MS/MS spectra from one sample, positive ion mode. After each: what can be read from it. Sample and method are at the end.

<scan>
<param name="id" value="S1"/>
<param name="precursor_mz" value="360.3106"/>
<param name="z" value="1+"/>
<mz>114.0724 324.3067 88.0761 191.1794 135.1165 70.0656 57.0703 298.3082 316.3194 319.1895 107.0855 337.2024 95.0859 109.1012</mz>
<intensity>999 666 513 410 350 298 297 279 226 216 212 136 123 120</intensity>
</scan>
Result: The ion is C20H42NO4+. A better scan would help confirm this. RT 363 s.

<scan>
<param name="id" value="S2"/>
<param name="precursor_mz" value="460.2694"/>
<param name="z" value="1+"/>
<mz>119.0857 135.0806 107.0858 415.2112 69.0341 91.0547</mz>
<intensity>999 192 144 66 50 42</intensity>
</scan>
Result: Best ion formula, uncertain: C26H38NO6+. A better scan would help confirm this. RT 362 s.
Fragment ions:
  69.0341 C4H5O+
  91.0547 C7H7+
  107.0858 C8H11+
  119.0857 C9H11+
  135.0806 C9H11O+
  415.2112 C24H31O6+ (C2H7N lost)

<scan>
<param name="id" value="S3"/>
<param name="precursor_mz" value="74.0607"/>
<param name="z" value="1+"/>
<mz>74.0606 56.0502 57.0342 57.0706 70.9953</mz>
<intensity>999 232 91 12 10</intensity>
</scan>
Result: Best ion formula, uncertain: C3H8NO+. RT 360 s.
Structure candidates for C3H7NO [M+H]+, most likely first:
  0.15 2-aminoprop-2-en-1-ol, C=C(N)CO
  0.11 N-Methylacetamide, CNC(C)=O
  0.09 Propanamide, CCC(N)=O
  0.08 3-aminoprop-2-en-1-ol, NC=CCO
  0.07 Aminoacetone, CC(=O)CN
  0.50 none of these
Fragment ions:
  56.0502 C3H6N+ (H2O lost)
  57.0342 C3H5O+ (NH3 lost)
  74.0606 precursor

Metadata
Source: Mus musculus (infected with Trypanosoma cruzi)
Mass spectrometer: Q Exactive
Study design: Blood plasma from mice infected with Trypanosoma cruzi (Chagas disease) was profiled by untargeted LC-MS in positive mode, with acute and chronic stage animals. Animals were untreated or given vehicle, benznidazole or carnitine, to see treatment effects on plasma metabolites.
Method: polar C18, positive mode, Q Exactive
Material: blood plasma
Latitude and longitude as deposited: 35.19 N, 97.44 W
Health: acute Chagas disease
Extract: methanol (100%)
Treatment: vehicle
Data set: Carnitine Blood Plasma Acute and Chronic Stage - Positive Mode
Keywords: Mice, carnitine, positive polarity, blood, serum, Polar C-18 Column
